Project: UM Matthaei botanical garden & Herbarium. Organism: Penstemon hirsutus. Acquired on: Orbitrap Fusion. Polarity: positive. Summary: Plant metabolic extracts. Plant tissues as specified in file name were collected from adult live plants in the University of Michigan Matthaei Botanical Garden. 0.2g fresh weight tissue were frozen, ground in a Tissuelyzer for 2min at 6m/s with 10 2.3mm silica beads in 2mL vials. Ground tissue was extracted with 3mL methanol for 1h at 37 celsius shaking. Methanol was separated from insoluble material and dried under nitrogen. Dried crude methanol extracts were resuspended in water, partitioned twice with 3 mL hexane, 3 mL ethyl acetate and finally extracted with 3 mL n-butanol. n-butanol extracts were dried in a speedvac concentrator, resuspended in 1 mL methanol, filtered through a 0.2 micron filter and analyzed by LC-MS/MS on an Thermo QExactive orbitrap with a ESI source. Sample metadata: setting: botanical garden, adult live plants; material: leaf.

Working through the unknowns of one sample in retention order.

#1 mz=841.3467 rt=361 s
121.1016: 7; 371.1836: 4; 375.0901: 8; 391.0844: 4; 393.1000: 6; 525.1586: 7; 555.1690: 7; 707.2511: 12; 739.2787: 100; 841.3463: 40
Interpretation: Ion formula probably C38H58NaO19+. Another ion of the same compound would help confirm this.
Peak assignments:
- 371.1836 = C20H28NaO5+
- 375.0901 = C13H20NaO11+
- 391.0844 = C13H20NaO12+
- 393.1000 = C13H22NaO12+
- 707.2511 = C32H44NaO16+
- 841.3463 = C38H58NaO19+ (precursor)

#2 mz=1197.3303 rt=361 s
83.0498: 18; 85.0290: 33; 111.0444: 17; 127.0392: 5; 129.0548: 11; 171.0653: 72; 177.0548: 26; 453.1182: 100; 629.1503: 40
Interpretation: Fragments with one fitting formula: 129.0548 C6H9O3+, 127.0392 C6H7O3+, 111.0444 C6H7O2+, 85.0290 C4H5O2+, 83.0498 C5H7O+. Formula: undetermined. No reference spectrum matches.

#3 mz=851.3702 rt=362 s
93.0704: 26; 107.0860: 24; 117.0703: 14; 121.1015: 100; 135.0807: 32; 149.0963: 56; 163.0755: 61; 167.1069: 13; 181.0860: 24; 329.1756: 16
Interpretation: Fragments with one fitting formula: 117.0703 C9H9+, 107.0860 C8H11+, 93.0704 C7H9+. Formula: undetermined. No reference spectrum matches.

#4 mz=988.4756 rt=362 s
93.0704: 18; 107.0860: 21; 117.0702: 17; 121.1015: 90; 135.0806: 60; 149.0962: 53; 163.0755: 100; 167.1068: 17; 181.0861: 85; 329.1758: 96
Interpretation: Fragments with one fitting formula: 117.0702 C9H9+, 107.0860 C8H11+, 93.0704 C7H9+. Formula: undetermined. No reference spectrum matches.

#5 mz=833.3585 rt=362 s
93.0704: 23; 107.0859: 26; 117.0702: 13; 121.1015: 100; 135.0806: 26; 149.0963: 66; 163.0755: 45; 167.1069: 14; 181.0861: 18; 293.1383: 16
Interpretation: Fragments with one fitting formula: 117.0702 C9H9+, 107.0859 C8H11+, 93.0704 C7H9+. Formula: undetermined. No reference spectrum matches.

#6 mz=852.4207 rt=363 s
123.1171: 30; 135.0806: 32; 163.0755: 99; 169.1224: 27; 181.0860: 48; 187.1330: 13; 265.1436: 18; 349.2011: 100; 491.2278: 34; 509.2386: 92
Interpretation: Ion formula probably C39H66NO19+. This scan alone may not settle the call.
Peak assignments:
- 123.1171 = C9H15+
- 169.1224 = C10H17O2+
- 181.0860 = C10H13O3+
- 187.1330 = C10H19O3+
- 265.1436 = C15H21O4+
- 349.2011 = C20H29O5+
- 509.2386 = C26H37O10+

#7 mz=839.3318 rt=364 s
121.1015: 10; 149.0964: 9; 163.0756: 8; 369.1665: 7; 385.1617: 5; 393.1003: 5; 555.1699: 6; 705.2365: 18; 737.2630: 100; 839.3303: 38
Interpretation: C38H56NaO19+; most likely C38H56O19 as [M+Na]+. No structure assigned. Another ion of the same compound would help confirm this.
Peak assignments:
- 369.1665 = C20H26NaO5+
- 385.1617 = C20H26NaO6+
- 393.1003 = C13H22NaO12+
- 705.2365 = C32H42NaO16+
- 839.3303 = C38H56NaO19+ (precursor)

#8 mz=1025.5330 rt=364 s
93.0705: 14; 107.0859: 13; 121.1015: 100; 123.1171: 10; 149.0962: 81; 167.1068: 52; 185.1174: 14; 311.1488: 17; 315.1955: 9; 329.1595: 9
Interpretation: Ion formula probably C50H82NaO20+. Another ion of the same compound would help confirm this.
Peak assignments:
- 93.0705 = C7H9+
- 107.0859 = C8H11+
- 123.1171 = C9H15+
- 185.1174 = C10H17O3+
- 311.1488 = C16H23O6+
- 315.1955 = C20H27O3+
- 329.1595 = C16H25O7+

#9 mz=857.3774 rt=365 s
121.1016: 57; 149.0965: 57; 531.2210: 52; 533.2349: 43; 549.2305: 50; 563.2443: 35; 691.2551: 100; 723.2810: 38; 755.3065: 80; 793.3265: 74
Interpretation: Formula: undetermined. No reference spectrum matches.

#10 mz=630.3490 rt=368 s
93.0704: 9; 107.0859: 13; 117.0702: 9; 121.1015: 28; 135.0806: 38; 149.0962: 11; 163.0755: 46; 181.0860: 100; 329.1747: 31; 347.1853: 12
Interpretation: Ion formula probably C31H52NO12+.
Peak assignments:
- 93.0704 = C7H9+
- 107.0859 = C8H11+
- 117.0702 = C9H9+
- 181.0860 = C10H13O3+
- 329.1747 = C20H25O4+
- 347.1853 = C20H27O5+

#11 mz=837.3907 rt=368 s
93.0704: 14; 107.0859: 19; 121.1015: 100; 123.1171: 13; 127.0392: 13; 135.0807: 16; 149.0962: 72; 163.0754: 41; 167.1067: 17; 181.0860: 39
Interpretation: Fragments with one fitting formula: 127.0392 C6H7O3+, 123.1171 C9H15+, 107.0859 C8H11+, 93.0704 C7H9+. Formula: undetermined. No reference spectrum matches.

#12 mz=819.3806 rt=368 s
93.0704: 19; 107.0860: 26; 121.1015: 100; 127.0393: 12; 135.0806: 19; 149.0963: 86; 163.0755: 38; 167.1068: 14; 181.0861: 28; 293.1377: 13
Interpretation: Fragments with one fitting formula: 127.0393 C6H7O3+, 107.0860 C8H11+, 93.0704 C7H9+. Formula: undetermined. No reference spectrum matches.

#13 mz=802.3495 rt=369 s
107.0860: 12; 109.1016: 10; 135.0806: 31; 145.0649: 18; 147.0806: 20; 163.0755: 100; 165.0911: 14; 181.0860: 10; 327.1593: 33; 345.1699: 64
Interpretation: Ion formula probably C37H56NO18+.
Peak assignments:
- 107.0860 = C8H11+
- 109.1016 = C8H13+
- 145.0649 = C10H9O+
- 181.0860 = C10H13O3+
- 327.1593 = C20H23O4+
- 345.1699 = C20H25O5+

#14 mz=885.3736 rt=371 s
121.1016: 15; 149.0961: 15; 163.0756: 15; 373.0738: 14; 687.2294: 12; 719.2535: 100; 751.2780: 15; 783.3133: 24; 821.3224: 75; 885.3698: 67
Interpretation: Formula: undetermined. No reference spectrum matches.

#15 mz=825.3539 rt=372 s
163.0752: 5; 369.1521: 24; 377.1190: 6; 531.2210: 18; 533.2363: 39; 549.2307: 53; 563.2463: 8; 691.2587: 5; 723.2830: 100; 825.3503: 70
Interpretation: C38H58NaO18+; most likely C38H58O18 as [M+Na]+. No structure assigned.
Peak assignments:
- 369.1521 = C16H26NaO8+
- 377.1190 = C26H17O3+
- 549.2307 = C26H38NaO11+
- 691.2587 = C32H44NaO15+
- 825.3503 = C38H58NaO18+ (precursor)

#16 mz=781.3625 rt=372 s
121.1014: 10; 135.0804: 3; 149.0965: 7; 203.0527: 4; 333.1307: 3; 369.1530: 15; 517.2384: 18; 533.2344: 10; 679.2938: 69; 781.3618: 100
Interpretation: Ion formula probably C37H58NaO16+.
Peak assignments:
- 203.0527 = C6H12NaO6+
- 333.1307 = C16H22NaO6+
- 533.2344 = C26H38NaO10+
- 781.3618 = C37H58NaO16+ (precursor)

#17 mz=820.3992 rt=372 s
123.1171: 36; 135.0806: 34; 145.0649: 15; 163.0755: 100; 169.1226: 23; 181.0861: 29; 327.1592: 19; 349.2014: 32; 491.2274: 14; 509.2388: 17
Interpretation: Fragments with one fitting formula: 169.1226 C10H17O2+, 123.1171 C9H15+. Formula: undetermined. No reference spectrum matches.

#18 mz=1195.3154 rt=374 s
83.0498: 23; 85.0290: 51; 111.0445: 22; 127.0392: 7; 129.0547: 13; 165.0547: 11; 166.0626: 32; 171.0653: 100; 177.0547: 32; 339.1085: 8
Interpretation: Fragments with one fitting formula: 129.0547 C6H9O3+, 127.0392 C6H7O3+, 111.0445 C6H7O2+, 85.0290 C4H5O2+, 83.0498 C5H7O+. Formula: undetermined. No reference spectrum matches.

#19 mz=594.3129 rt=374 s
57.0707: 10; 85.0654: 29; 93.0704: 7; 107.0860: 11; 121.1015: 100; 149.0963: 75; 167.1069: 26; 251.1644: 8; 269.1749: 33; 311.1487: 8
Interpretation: Ion formula probably C27H48NO13+.
Peak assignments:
- 57.0707 = C4H9+
- 85.0654 = C5H9O+
- 93.0704 = C7H9+
- 107.0860 = C8H11+
- 251.1644 = C15H23O3+
- 269.1749 = C15H25O4+
- 311.1487 = C16H23O6+

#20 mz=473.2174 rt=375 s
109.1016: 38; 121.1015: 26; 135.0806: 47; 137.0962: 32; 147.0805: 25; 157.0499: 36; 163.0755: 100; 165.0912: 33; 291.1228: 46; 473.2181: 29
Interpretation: Ion formula probably C26H33O8+.
Peak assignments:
- 109.1016 = C8H13+
- 137.0962 = C9H13O+
- 157.0499 = C7H9O4+
- 291.1228 = C16H19O5+
- 473.2181 = C26H33O8+ (precursor)

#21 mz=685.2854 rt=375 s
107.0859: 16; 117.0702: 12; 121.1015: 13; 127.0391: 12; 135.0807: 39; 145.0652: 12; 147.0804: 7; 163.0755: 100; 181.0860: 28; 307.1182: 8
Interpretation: Formula candidates: C36H45O13+ 0.67. The first would be C36H44O13 as [M+H]+. Under C36H45O13+: fragments: 307.1182 C16H19O6+, 181.0860 C10H13O3+, 145.0652 C10H9O+, 127.0391 C6H7O3+, 117.0702 C9H9+, 107.0859 C8H11+. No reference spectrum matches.

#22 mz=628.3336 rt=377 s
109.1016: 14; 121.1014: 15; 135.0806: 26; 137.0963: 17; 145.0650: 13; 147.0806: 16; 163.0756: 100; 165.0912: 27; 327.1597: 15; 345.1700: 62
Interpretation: C31H50NO12+; most likely C31H46O12 as [M+NH4]+. No structure assigned.
Peak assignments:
- 109.1016 = C8H13+
- 137.0963 = C9H13O+
- 145.0650 = C10H9O+
- 327.1597 = C20H23O4+
- 345.1700 = C20H25O5+

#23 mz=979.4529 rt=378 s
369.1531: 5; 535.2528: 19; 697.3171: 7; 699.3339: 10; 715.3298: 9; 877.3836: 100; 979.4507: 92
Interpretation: Ion formula probably C47H72NaO20+.
Peak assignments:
- 697.3171 = C36H50NaO12+
- 699.3339 = C36H52NaO12+
- 979.4507 = C47H72NaO20+ (precursor)

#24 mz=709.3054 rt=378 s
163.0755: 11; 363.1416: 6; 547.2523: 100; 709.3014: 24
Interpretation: Losses from the precursor: C6H10O5 to 547.2523. Formula candidates: C29H50N4O14P+ 0.09. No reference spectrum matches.

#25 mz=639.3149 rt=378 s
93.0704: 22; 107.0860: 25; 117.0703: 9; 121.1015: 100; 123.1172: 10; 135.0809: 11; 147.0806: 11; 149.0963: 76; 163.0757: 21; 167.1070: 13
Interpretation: Fragments with one fitting formula: 123.1172 C9H15+, 117.0703 C9H9+, 107.0860 C8H11+, 93.0704 C7H9+. Formula candidates: C36H47O10+ 0.50. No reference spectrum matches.

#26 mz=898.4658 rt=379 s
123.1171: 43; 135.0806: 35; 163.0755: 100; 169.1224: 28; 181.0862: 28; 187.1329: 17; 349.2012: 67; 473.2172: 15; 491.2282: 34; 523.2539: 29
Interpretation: Fragments with one fitting formula: 123.1171 C9H15+. Formula: undetermined. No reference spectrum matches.

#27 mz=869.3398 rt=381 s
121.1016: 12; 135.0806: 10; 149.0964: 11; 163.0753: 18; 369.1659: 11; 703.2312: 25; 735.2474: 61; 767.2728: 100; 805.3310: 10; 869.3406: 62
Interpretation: Formula: undetermined. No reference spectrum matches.

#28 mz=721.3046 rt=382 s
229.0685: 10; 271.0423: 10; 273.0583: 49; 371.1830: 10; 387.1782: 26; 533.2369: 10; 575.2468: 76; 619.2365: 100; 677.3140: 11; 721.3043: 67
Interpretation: Ion formula probably C34H50NaO15+.
Peak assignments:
- 229.0685 = C8H14NaO6+
- 271.0423 = C9H12NaO8+
- 273.0583 = C9H14NaO8+
- 371.1830 = C20H28NaO5+
- 387.1782 = C20H28NaO6+
- 575.2468 = C28H40NaO11+
- 677.3140 = C33H50NaO13+ loss of CO2
- 721.3043 = C34H50NaO15+ (precursor)

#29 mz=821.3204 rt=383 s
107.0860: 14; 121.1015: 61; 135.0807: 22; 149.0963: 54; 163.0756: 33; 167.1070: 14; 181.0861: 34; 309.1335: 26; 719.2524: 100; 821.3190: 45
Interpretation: Fragments with one fitting formula: 107.0860 C8H11+. Formula: undetermined. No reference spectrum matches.

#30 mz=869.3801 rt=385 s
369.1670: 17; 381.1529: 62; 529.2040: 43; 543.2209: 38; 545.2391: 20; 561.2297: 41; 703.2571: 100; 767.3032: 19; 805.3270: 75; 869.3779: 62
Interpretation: Formula: undetermined. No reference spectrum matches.

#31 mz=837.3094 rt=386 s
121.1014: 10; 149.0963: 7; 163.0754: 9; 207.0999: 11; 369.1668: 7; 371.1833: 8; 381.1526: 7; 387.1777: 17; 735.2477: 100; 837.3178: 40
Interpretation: Formula: undetermined. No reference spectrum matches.

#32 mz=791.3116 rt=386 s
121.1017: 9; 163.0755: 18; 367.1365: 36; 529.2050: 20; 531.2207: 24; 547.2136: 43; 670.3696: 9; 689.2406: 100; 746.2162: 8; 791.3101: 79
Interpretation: Formula: undetermined. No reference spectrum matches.

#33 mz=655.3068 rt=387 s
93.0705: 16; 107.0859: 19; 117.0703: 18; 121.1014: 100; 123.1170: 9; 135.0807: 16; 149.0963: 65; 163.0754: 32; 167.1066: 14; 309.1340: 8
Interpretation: Fragments with one fitting formula: 123.1170 C9H15+, 117.0703 C9H9+, 107.0859 C8H11+, 93.0705 C7H9+. Formula candidates: C29H52O14P+ 0.40; C43H43O6+ 0.30; C31H47N2O13+ 0.26. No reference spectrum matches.

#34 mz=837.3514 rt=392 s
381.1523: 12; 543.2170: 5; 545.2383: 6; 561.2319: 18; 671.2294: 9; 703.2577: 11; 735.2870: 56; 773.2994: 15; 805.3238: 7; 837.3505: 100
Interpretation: Ion formula probably C39H58NaO18+.
Peak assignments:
- 381.1523 = C17H26NaO8+
- 703.2577 = C33H44NaO15+
- 805.3238 = C38H54NaO17+ loss of CH4O
- 837.3505 = C39H58NaO18+ (precursor)
